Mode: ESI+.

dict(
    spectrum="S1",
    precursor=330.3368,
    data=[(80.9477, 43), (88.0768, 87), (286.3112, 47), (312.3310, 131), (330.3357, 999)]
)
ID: Composition C20H44NO2+; not identified further. It comes off at 6.5 min.

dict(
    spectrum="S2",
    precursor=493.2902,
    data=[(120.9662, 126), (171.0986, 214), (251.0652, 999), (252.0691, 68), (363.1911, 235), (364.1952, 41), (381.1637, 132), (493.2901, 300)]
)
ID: Likely formula C22H47O8P ([M+Na]+, ion C22H47NaO8P+). Confidence 0.82. It comes off at 7.0 min.
Peak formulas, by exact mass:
493.2901 precursor
381.1637 C14H31NaO8P+ loss of C8H16
363.1911 C15H33NaO6P+ loss of C7H14O2
251.0652 C7H17NaO6P+
171.0986 C7H16NaO3+

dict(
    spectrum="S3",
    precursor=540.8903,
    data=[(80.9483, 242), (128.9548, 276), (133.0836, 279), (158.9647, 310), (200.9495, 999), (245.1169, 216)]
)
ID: Reads as inorganic or metal-containing ion. Confidence 0.65. It comes off at 7.5 min.

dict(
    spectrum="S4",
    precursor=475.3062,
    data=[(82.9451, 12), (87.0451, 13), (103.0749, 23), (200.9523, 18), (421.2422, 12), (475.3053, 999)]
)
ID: Tentative composition C28H43O6+. It comes off at 7.6 min.

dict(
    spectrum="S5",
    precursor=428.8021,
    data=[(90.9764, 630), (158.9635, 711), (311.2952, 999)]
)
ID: Reads as inorganic or metal-containing ion. Confidence 0.80. It comes off at 7.6 min.

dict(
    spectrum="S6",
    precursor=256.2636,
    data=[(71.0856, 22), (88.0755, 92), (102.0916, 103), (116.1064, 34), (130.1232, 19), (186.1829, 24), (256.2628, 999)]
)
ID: Likely Palmitamide, CCCCCCCCCCCCCCCC(N)=O or a close isomer (C16H33NO, [M+H]+). Likely class: Fatty Acyls. Confidence 0.75. It comes off at 7.8 min.
Peak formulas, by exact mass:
256.2628 precursor
130.1232 C7H16NO+ loss of C9H18
116.1064 C6H14NO+ loss of C10H20
102.0916 C5H12NO+ loss of C11H22
88.0755 C4H10NO+ loss of C12H24
71.0856 C5H11+ loss of C11H23NO
Possible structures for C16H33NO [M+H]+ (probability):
Palmitamide, CCCCCCCCCCCCCCCC(N)=O, p=75%
other, p=25%

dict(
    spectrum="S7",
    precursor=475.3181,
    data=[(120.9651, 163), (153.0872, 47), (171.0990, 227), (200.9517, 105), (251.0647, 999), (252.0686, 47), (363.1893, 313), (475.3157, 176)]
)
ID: Likely formula C23H49O6P ([M+Na]+, ion C23H49NaO6P+). Likely class: Organic phosphoric acids and derivatives. Confidence 0.79. It comes off at 8.5 min.
Peak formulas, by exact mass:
475.3157 precursor
363.1893 C15H33NaO6P+ loss of C8H16
251.0647 C7H17NaO6P+
171.0990 C7H16NaO3+

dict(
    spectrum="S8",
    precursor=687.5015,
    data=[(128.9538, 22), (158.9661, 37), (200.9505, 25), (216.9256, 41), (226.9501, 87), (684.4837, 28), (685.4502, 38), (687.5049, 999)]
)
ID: Reads as inorganic or metal-containing ion. Confidence 0.80. It comes off at 8.7 min.

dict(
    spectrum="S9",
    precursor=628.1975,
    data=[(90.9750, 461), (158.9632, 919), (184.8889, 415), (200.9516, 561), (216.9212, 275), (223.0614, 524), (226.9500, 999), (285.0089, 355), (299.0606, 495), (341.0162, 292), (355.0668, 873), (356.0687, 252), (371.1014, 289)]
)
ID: Reads as siloxane background ion. Confidence 0.95. It comes off at 8.9 min.

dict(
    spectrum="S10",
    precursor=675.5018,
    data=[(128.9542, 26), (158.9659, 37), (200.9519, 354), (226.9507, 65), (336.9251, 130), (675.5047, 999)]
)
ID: Reads as inorganic or metal-containing ion. Confidence 0.80. It comes off at 9.0 min.

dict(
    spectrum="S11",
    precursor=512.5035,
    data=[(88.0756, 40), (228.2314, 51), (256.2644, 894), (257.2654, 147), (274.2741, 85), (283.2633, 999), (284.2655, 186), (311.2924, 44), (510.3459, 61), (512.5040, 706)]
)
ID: Composition C32H66NO3+; not identified further. A better scan would help confirm this. It comes off at 9.1 min.

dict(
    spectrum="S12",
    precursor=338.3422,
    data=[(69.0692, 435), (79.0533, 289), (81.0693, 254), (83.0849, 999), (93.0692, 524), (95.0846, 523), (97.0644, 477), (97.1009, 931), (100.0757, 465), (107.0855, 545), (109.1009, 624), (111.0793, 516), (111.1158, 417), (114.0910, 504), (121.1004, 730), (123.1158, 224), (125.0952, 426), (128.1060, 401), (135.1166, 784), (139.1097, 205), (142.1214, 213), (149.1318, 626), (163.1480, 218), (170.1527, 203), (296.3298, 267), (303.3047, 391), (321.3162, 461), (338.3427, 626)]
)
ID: Likely formula C22H43NO ([M+H]+, ion C22H44NO+). Likely class: Fatty Acyls. Confidence 0.96. It comes off at 9.2 min.
Peak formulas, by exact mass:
338.3427 precursor
303.3047 C22H39+ loss of H2O + NH3
296.3298 C20H42N+ loss of C2H2O
170.1527 C10H20NO+ loss of C12H24
163.1480 C12H19+ loss of C10H25NO
149.1318 C11H17+ loss of C11H27NO
135.1166 C10H15+
128.1060 C7H14NO+
125.0952 C8H13O+
123.1158 C9H15+
121.1004 C9H13+
114.0910 C6H12NO+
111.1158 C8H15+
111.0793 C7H11O+
109.1009 C8H13+
107.0855 C8H11+
100.0757 C5H10NO+
97.1009 C7H13+
97.0644 C6H9O+
95.0846 C7H11+
93.0692 C7H9+
83.0849 C6H11+
81.0693 C6H9+
79.0533 C6H7+
69.0692 C5H9+

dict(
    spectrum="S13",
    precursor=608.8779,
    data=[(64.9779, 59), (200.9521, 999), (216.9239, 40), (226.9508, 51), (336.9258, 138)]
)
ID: Reads as inorganic or metal-containing ion. Confidence 0.80. It comes off at 9.4 min.

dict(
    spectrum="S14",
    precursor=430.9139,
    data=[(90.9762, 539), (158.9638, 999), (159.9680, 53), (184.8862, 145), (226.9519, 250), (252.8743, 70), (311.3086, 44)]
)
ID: Likely salt cluster ion: C6H6O12Na7+. Confidence 0.84. It comes off at 9.4 min.

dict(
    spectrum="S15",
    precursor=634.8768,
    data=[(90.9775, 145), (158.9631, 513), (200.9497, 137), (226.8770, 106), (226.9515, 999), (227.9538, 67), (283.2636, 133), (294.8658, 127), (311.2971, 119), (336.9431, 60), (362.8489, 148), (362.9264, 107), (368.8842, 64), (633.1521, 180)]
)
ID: Reads as inorganic or metal-containing ion. Confidence 0.80. It comes off at 9.6 min.

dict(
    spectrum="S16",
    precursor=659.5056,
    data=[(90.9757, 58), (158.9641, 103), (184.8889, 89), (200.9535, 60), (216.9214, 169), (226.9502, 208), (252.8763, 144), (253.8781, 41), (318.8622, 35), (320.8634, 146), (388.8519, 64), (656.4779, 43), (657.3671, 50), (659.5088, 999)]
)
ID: Reads as inorganic or metal-containing ion. Confidence 0.80. It comes off at 9.6 min.

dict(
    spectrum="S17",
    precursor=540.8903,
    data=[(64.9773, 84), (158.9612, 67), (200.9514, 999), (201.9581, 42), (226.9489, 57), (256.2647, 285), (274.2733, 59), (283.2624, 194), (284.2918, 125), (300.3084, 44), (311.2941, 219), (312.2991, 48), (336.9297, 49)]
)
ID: Reads as inorganic or metal-containing ion. Confidence 0.80. It comes off at 9.7 min.

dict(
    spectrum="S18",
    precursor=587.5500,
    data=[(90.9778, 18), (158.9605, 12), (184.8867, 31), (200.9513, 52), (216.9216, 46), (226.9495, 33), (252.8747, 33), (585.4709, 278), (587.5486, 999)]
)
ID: Reads as inorganic or metal-containing ion. Confidence 0.80. It comes off at 9.7 min.

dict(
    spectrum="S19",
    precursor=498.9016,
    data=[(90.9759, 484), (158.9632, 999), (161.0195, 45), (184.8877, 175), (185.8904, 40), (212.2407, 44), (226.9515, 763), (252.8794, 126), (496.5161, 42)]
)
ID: Likely salt cluster ion: C7H3O10F6Na6+. Confidence 0.96. It comes off at 9.7 min.

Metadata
Source given for the study: Marine Sediment
MS platform: impact
Sample: extract: 50% methanol; method: C18 RP-UHPLC, positive mode, Bruker maXis Impact; material: marine reef sediment
Title: SEED Sediment Samples Dec 2018
Tags: Marine Sediment, Reef, Soil
MassIVE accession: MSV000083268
